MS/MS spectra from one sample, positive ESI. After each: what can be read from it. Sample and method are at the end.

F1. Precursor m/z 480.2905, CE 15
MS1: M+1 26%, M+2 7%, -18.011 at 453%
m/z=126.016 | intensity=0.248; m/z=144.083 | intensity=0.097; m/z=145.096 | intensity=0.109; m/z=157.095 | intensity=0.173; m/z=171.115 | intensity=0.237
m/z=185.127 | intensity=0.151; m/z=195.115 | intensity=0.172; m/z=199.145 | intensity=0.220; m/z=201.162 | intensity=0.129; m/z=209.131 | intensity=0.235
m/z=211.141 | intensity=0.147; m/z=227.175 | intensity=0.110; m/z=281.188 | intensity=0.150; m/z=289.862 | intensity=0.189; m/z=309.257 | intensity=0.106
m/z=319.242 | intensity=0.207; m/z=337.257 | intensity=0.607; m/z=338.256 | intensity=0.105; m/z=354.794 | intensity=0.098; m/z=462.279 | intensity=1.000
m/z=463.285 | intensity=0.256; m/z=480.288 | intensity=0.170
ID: Mass differences fit H2O to 462.279. It comes off at 8.9 min.

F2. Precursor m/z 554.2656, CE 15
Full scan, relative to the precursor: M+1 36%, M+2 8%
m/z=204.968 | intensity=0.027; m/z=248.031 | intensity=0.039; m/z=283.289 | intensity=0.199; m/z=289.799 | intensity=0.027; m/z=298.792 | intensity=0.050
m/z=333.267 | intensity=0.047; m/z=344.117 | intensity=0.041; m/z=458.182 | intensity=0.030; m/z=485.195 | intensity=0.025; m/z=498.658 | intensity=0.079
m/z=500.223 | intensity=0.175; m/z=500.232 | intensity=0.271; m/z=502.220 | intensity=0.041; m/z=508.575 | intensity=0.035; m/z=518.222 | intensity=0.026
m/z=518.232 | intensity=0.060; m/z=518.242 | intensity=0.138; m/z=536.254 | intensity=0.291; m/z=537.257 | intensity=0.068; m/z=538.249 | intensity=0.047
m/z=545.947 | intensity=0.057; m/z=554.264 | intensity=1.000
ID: Mass differences fit H2O to 536.254, 2 H2O to 518.242, 3 H2O to 500.232. Candidate ion formulas, none certain: C31H41NO6P+ (75% of fragment height). It comes off at 8.9 min.

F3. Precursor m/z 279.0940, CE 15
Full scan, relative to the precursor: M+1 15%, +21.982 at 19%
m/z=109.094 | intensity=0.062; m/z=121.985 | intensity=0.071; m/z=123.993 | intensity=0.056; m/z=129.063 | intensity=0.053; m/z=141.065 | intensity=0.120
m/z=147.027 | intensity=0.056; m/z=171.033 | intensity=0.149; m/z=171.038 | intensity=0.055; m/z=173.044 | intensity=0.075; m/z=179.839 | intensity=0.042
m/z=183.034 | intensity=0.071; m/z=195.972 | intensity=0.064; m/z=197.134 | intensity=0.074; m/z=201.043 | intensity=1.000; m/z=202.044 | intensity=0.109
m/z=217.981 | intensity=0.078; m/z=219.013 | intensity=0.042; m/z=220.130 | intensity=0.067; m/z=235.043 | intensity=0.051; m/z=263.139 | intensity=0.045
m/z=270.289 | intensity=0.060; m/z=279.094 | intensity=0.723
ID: The ion is C18H16OP+. This scan alone may not settle the call. Some main peaks are unassigned, so the spectrum may be mixed. It comes off at 8.9 min.

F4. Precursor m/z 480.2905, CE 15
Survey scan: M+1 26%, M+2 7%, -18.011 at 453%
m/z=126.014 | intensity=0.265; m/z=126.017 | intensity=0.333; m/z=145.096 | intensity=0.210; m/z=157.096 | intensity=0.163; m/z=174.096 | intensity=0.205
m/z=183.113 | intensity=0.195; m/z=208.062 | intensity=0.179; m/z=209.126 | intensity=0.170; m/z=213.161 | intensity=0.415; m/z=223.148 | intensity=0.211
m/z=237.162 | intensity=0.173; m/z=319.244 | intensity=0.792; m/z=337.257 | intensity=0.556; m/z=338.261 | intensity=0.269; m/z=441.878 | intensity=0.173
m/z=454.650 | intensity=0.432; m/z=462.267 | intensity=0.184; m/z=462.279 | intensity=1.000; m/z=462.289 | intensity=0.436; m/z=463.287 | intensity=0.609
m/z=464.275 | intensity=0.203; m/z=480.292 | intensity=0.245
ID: Mass differences fit H2O to 462.279. It comes off at 8.9 min.

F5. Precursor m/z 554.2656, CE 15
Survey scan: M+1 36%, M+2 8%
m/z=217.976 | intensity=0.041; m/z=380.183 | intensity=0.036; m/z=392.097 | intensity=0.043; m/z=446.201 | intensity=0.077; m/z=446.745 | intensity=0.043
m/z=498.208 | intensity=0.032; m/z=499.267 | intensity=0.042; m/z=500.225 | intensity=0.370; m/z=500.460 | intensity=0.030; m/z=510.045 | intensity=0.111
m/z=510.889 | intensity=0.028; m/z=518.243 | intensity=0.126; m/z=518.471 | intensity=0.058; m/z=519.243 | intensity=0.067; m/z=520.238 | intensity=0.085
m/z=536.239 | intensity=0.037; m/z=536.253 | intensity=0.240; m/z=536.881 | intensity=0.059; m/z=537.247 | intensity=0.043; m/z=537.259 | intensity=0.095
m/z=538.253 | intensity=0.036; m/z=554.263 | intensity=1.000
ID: Mass differences fit H2O to 536.253, 2 H2O to 518.243. It comes off at 8.9 min.

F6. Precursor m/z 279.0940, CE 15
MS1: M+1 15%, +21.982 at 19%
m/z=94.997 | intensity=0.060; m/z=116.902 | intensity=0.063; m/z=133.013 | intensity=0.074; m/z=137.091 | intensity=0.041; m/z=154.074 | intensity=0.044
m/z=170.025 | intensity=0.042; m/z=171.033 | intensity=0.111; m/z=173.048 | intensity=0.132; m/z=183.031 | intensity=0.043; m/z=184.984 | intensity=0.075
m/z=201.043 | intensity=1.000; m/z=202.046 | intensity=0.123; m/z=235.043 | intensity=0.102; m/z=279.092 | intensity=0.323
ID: The ion is C18H16OP+. This scan alone may not settle the call. Some main peaks are unassigned, so the spectrum may be mixed. It comes off at 8.9 min.

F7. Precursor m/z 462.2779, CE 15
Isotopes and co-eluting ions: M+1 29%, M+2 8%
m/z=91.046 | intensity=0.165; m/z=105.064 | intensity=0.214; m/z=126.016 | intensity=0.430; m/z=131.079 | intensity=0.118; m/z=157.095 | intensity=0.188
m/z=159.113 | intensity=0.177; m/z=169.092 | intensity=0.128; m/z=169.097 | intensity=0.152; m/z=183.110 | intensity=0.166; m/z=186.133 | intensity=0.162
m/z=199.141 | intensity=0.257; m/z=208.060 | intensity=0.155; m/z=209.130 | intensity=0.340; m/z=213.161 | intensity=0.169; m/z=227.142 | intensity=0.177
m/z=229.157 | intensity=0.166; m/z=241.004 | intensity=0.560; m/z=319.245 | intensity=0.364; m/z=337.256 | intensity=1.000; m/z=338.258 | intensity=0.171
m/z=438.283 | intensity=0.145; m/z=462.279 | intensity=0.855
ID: Unknown. It comes off at 8.9 min.

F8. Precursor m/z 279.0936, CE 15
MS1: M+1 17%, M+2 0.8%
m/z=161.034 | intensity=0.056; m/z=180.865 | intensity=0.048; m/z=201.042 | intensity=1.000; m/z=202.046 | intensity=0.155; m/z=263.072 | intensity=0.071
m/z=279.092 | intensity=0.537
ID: [M+H]+ of C18H15OP, probably Triphenylphosphine oxide, O=P(c1ccccc1)(c1ccccc1)c1ccccc1. Some main peaks are unassigned, so the spectrum may be mixed. It comes off at 9.0 min.

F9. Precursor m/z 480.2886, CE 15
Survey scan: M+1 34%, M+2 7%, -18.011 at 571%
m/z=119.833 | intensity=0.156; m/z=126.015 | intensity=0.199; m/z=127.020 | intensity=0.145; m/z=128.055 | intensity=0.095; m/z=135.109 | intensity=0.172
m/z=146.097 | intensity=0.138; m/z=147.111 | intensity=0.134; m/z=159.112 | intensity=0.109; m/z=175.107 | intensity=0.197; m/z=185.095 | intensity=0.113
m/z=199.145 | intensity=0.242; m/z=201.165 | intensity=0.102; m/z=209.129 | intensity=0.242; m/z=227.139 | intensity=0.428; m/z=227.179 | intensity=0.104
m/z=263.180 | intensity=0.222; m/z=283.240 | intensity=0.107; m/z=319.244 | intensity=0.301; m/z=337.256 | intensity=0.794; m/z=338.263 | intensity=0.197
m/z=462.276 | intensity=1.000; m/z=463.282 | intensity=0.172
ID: Mass differences fit H2O to 462.276. Candidate ion formulas, none certain: C25H42N3O4S+ (87% of fragment height). It comes off at 9.0 min.

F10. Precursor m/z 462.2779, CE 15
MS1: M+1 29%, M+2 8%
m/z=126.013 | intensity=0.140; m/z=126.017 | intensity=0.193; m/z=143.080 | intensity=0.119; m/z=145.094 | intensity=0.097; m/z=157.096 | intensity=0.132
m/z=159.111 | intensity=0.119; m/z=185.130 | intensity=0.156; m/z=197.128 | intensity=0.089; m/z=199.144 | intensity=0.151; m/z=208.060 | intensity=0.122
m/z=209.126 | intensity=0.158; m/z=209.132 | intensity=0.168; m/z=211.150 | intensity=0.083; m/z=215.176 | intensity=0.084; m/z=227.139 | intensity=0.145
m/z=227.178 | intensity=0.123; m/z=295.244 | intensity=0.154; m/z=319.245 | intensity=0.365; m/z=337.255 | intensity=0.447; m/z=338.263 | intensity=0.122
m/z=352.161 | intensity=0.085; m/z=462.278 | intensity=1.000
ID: Candidate ion formulas, none certain: C25H40N3O3S+ (92% of fragment height). It comes off at 9.0 min.

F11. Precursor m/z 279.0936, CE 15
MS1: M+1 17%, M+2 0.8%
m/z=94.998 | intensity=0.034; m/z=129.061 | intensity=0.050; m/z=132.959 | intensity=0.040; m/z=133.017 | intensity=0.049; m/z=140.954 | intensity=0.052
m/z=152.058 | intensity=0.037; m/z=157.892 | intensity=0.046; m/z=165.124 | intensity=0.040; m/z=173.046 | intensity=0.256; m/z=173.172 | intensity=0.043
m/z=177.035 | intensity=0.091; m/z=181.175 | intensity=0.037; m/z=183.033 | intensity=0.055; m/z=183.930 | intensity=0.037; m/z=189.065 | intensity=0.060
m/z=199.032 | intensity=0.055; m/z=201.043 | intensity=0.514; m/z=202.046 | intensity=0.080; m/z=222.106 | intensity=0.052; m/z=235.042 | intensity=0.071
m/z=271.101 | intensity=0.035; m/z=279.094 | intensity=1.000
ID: The ion is C18H16OP+. It comes off at 9.0 min.

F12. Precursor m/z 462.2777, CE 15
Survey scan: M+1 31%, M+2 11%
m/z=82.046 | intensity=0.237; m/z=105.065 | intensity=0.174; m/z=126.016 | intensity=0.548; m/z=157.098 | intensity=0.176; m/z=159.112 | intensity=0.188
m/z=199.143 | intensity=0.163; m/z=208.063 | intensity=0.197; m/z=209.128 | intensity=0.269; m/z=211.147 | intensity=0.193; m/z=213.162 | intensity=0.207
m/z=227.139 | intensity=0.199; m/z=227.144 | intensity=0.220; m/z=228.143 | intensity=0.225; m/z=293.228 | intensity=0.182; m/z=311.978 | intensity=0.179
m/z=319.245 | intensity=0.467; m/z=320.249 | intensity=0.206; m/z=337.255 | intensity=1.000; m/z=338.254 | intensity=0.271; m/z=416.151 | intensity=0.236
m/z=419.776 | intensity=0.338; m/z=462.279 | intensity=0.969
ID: No annotation. It comes off at 9.0 min.

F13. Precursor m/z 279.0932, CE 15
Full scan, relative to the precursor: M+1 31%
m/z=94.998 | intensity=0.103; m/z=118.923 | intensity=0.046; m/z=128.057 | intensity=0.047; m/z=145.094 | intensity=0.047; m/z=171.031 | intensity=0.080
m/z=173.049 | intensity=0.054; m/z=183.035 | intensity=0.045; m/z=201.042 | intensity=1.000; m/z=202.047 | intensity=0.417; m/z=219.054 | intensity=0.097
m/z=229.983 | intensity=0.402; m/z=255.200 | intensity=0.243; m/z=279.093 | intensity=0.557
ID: Tentatively Triphenylphosphine oxide, O=P(c1ccccc1)(c1ccccc1)c1ccccc1 (C18H15OP, [M+H]+). Some main peaks are unassigned, so the spectrum may be mixed. It comes off at 9.0 min.

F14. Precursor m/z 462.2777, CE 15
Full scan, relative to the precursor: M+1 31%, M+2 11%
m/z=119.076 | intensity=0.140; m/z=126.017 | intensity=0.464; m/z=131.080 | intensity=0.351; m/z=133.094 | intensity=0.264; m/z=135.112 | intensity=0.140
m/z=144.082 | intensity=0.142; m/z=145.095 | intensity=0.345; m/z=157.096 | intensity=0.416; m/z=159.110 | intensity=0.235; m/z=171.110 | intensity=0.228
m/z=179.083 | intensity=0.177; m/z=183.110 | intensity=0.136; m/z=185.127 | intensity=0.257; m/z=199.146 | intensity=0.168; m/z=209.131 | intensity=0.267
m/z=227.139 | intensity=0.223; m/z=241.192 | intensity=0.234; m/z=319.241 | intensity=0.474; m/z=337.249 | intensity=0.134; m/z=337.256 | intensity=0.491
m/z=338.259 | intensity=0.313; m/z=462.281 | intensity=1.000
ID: Candidate ion formulas, none certain: C25H40N3O3S+ (95% of fragment height). It comes off at 9.0 min.

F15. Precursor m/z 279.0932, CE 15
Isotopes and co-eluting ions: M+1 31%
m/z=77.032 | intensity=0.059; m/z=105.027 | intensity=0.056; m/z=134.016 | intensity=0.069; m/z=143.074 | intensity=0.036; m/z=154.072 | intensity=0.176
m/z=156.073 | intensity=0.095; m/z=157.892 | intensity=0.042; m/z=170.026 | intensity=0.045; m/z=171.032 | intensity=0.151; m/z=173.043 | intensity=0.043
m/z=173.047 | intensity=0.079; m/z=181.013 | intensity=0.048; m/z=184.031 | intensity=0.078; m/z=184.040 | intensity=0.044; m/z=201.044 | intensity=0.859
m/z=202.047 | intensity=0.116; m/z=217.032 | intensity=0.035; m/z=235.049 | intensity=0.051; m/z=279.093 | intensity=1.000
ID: Ion C18H16OP+, likely [M+H]+ of C18H15OP; structure open. Likely class: Benzene and substituted derivatives. This scan alone may not settle the call. It comes off at 9.0 min.
Ranked candidates for C18H15OP [M+H]+: Triphenylphosphine oxide, O=P(c1ccccc1)(c1ccccc1)c1ccccc1: 10%; other: 90%
Annotated peaks: 201.044: C12H10OP+; 279.093: C18H16OP+ precursor

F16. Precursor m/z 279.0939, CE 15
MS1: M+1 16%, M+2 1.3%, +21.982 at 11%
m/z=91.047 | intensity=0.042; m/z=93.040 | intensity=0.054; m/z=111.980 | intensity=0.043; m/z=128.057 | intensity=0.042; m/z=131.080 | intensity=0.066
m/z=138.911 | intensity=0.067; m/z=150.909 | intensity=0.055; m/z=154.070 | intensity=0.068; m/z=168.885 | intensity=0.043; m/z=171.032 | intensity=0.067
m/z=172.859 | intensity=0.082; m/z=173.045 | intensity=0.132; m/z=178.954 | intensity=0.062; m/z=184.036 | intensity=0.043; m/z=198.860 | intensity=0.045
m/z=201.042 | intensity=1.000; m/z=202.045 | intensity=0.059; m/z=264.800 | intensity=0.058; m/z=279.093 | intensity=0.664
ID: The ion is C18H16OP+. Some main peaks are unassigned, so the spectrum may be mixed. It comes off at 9.0 min.

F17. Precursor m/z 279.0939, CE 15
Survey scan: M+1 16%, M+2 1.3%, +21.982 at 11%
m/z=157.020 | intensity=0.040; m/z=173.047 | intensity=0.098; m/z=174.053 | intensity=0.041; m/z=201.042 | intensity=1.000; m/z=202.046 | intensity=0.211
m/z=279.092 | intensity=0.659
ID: The ion is C18H16OP+. This scan alone may not settle the call. Some main peaks are unassigned, so the spectrum may be mixed. It comes off at 9.0 min.

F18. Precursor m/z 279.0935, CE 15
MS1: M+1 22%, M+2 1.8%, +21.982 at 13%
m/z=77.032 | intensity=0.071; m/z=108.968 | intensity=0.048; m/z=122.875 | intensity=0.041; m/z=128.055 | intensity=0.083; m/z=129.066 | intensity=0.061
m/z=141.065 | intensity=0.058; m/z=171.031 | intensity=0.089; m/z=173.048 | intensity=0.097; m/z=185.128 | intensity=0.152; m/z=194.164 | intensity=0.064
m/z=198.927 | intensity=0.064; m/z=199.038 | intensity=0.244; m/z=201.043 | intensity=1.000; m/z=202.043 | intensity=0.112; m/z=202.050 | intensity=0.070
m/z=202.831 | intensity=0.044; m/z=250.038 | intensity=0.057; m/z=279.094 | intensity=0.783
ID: The ion is C18H16OP+. Some main peaks are unassigned, so the spectrum may be mixed. It comes off at 9.0 min.

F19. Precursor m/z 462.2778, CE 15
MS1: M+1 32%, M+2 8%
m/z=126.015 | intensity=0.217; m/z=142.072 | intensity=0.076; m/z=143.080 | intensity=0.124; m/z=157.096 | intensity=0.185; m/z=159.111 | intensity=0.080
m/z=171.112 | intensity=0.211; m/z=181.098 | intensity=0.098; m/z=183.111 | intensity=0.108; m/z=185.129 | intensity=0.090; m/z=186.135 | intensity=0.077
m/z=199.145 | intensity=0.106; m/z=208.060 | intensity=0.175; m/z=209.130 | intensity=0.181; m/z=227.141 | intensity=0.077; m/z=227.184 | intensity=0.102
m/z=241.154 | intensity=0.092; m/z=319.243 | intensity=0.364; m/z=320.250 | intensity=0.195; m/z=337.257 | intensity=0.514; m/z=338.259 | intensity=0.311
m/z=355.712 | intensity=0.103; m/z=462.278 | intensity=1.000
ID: Candidate ion formulas, none certain: C25H40N3O3S+ (96% of fragment height). It comes off at 9.0 min.

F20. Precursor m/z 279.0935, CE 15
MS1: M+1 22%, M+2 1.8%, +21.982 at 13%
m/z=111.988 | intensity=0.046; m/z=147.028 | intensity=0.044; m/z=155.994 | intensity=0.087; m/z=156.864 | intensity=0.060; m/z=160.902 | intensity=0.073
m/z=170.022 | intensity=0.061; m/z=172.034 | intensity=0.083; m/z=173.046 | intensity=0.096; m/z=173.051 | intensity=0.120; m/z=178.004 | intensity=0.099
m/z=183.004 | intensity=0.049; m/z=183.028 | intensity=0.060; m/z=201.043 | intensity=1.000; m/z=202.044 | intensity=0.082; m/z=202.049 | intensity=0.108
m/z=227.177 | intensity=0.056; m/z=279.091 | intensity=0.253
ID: The ion is C18H16OP+. Some main peaks are unassigned, so the spectrum may be mixed. It comes off at 9.0 min.

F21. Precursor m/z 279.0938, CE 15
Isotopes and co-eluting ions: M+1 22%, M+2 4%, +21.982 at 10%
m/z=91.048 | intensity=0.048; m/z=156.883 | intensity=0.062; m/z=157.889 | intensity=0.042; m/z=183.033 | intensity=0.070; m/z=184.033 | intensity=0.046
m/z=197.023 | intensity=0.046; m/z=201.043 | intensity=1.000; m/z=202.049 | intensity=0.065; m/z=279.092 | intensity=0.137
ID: The ion is C18H16OP+. This scan alone may not settle the call. Some main peaks are unassigned, so the spectrum may be mixed. It comes off at 9.1 min.

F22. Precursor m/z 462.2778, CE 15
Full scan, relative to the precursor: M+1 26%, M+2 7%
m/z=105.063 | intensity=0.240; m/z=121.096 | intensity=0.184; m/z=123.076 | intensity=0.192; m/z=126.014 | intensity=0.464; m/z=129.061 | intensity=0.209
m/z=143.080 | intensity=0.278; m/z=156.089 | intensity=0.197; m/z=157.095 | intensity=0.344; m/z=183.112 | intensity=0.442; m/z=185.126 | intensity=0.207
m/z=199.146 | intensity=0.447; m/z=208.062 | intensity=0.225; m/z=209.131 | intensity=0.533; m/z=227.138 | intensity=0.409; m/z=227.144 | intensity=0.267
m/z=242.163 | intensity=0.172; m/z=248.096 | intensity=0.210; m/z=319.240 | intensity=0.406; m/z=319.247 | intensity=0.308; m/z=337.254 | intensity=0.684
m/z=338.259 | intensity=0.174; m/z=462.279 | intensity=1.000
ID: Candidate ion formulas, none certain: C25H40N3O3S+ (96% of fragment height). It comes off at 9.1 min.

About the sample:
Mass spectrometer: Waters SYNAPT G2-S
